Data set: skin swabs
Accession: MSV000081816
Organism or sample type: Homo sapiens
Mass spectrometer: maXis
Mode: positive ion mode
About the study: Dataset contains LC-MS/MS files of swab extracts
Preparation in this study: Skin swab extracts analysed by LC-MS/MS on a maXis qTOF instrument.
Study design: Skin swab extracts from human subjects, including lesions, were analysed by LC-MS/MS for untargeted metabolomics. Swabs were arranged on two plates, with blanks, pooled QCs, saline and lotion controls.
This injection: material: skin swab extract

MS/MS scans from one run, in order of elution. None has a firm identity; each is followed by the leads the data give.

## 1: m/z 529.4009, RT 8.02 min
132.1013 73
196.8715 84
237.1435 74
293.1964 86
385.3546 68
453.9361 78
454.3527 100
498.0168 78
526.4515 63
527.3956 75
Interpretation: Ion formula probably C28H58NaO7+. Another ion of the same compound would help confirm this.

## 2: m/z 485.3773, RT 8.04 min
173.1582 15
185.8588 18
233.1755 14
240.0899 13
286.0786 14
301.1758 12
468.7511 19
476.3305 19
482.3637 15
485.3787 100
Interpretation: Ion formula probably C26H54NaO6+. Another ion of the same compound would help confirm this. Much of the strong signal is not assigned to this ion.

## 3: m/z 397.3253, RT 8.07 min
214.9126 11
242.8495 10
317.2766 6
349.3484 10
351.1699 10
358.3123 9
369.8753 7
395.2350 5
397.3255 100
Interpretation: Ion formula C22H46NaO4+; adduct and structure open. Another ion of the same compound would help confirm this.

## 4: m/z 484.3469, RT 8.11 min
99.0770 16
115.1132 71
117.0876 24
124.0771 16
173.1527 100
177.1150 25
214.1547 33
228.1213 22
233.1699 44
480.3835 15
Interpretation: Small ions: 124.0771 C7H10NO+, 115.1132 C7H15O+.

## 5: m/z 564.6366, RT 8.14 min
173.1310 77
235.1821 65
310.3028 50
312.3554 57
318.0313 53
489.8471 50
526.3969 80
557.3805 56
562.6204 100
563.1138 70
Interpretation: Ion formula probably C39H82N+. A better scan would help confirm this.

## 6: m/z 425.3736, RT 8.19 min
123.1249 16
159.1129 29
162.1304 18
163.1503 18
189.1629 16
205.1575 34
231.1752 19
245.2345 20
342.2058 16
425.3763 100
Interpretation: Ion formula C30H49O+; adduct and structure open. A better scan would help confirm this.

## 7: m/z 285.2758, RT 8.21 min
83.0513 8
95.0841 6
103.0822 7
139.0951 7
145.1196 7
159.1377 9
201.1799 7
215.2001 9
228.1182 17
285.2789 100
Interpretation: Ion formula probably C18H37O2+. A better scan would help confirm this.

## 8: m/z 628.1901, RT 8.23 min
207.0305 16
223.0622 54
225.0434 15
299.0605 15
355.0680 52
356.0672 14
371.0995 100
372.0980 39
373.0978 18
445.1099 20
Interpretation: No annotation.

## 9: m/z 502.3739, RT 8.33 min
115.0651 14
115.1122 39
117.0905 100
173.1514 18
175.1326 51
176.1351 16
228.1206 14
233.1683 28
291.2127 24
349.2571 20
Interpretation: Ion formula probably C27H52NO7+. Estimated probability 0.63.
Assigned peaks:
349.2571 C18H37O6+
228.1206 C11H18NO4+
175.1326 C9H19O3+
173.1514 C10H21O2+
117.0905 C6H13O2+
115.1122 C7H15O+

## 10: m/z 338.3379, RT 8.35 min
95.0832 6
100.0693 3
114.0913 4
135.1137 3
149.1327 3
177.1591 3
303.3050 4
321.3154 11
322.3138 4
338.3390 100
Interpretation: Tentatively the lipid FA 22:1 amide (C22H43NO, [M+H]+). A better scan would help confirm this. Estimated probability 0.69.
Assigned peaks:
338.3390 precursor
322.3138 C21H40NO+ (CH4 lost)
321.3154 C22H41O+ (NH3 lost)
303.3050 C22H39+ (H2O + NH3 lost)
149.1327 C11H17+
114.0913 C6H12NO+

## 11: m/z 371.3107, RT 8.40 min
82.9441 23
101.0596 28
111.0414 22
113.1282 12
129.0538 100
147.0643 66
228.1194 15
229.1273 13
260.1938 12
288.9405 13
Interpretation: [M+H]+ of C22H42O4; best candidate, uncertain: Di(2-ethylhexyl) adipate, CCCCC(CC)COC(=O)CCCCC(=O)OCC(CC)CCCC. Likely class: Fatty Acyls. A better scan would help confirm this. Estimated probability 0.50.
Assigned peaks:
147.0643 C6H11O4+
129.0538 C6H9O3+
101.0596 C5H9O2+
Structure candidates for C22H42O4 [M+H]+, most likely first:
Di(2-ethylhexyl) adipate, CCCCC(CC)COC(=O)CCCCC(=O)OCC(CC)CCCC: 50%
Dioctyl adipate, CCCCCCCCOC(=O)CCCCC(=O)OCCCCCCCC: 7%
dioctan-2-yl hexanedioate, CCCCCCC(C)OC(=O)CCCCC(=O)OC(C)CCCCCC: 3%
other: 40%

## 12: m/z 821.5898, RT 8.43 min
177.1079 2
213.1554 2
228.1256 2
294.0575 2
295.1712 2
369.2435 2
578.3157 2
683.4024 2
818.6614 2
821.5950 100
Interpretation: Ion formula probably C42H86NaO13+. Another ion of the same compound would help confirm this.

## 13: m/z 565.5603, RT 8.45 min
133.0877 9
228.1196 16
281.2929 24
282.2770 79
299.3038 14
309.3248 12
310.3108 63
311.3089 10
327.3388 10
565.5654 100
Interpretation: [M+H]+ of C36H72N2O2; probably N-[2-(hexadecanoylamino)ethyl]octadecanamide, CCCCCCCCCCCCCCCCCC(=O)NCCNC(=O)CCCCCCCCCCCCCCC or a near isomer. A better scan would help confirm this. Estimated probability 0.70.
Assigned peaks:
565.5654 precursor
327.3388 C20H43N2O+
311.3089 C19H39N2O+
310.3108 C20H40NO+
309.3248 C20H41N2+
299.3038 C18H39N2O+
282.2770 C18H36NO+
281.2929 C18H37N2+
Structure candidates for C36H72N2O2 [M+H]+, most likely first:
N-[2-(hexadecanoylamino)ethyl]octadecanamide, CCCCCCCCCCCCCCCCCC(=O)NCCNC(=O)CCCCCCCCCCCCCCC: 70%
other: 30%

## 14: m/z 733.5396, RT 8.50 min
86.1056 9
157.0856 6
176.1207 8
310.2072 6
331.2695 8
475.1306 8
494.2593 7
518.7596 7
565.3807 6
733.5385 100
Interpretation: Ion formula probably C38H78NaO11+. Another ion of the same compound would help confirm this.

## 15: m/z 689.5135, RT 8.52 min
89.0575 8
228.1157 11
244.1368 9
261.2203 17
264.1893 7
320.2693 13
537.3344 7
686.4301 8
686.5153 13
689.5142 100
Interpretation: Ion formula probably C36H74NaO10+. Another ion of the same compound would help confirm this.

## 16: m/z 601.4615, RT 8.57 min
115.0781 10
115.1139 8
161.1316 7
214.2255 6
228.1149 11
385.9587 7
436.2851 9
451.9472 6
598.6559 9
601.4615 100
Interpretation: Ion formula C32H66NaO8+; adduct and structure open. Another ion of the same compound would help confirm this.

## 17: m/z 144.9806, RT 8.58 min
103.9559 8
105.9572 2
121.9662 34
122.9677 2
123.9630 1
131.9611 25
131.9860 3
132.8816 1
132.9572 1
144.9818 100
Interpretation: Likely inorganic or metal-containing ion. Estimated probability 0.80.

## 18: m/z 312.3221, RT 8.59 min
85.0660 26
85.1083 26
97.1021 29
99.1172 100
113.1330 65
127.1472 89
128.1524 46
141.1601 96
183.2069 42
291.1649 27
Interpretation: Ion formula probably C20H42NO+. A better scan would help confirm this.

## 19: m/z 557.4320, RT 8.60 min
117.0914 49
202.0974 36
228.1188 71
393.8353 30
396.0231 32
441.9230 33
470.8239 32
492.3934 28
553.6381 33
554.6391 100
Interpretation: Ion formula probably C30H62NaO7+. Another ion of the same compound would help confirm this. Much of the strong signal is not assigned to this ion.

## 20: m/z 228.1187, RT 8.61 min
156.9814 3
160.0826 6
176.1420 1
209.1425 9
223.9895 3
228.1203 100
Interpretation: Ion formula C9H19NNaO4+; adduct and structure open. Another ion of the same compound would help confirm this.

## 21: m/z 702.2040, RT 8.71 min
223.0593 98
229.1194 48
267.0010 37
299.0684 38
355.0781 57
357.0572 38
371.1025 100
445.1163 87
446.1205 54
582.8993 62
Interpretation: Likely siloxane background ion. A better scan would help confirm this. Estimated probability 0.93.

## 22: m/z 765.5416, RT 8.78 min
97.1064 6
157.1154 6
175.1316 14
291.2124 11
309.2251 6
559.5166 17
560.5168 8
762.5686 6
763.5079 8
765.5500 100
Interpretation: No annotation.

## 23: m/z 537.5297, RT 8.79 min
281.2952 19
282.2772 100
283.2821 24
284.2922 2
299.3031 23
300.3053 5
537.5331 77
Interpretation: Tentatively N-[2-(hexadecanoylamino)ethyl]hexadecanamide, CCCCCCCCCCCCCCCC(=O)NCCNC(=O)CCCCCCCCCCCCCCC or a related isomer (C34H68N2O2, [M+H]+). Estimated probability 0.67.
Assigned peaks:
537.5331 precursor
299.3031 C18H39N2O+
282.2772 C18H36NO+
281.2952 C18H37N2+
Structure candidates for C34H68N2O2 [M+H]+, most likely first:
N-[2-(hexadecanoylamino)ethyl]hexadecanamide, CCCCCCCCCCCCCCCC(=O)NCCNC(=O)CCCCCCCCCCCCCCC: 67%
other: 33%

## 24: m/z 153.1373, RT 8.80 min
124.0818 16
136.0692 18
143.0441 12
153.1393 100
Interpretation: Ion formula probably C9H17N2+. A better scan would help confirm this.

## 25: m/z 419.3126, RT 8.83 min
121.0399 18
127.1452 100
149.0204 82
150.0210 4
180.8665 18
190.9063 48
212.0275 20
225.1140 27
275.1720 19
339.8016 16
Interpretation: Ion formula C26H43O4+; adduct and structure open. A better scan would help confirm this. Much of the strong signal is not assigned to this ion.

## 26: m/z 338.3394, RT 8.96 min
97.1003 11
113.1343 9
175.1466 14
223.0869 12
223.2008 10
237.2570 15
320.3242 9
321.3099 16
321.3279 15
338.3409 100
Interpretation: Ion formula probably C22H44NO+. A better scan would help confirm this.

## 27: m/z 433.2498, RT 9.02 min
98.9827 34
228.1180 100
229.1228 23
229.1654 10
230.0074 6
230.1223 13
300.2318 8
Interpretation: Ion formula probably C18H38N2NaO8+. Another ion of the same compound would help confirm this. Estimated probability 0.55.
Assigned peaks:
228.1180 C9H19NNaO4+

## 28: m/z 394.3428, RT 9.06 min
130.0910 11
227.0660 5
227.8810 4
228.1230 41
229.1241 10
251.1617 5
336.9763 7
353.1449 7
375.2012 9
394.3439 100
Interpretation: Ion formula probably C28H44N+. A better scan would help confirm this.

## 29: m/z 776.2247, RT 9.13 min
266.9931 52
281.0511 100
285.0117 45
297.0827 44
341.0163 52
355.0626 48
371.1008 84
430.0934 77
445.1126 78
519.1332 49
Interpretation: Likely siloxane background ion. A better scan would help confirm this. Estimated probability 0.90.

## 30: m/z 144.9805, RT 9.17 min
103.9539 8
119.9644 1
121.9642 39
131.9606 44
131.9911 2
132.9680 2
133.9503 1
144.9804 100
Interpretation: Reads as iron adduct ion (FeC3H7NO2+). A better scan would help confirm this. Estimated probability 0.89.
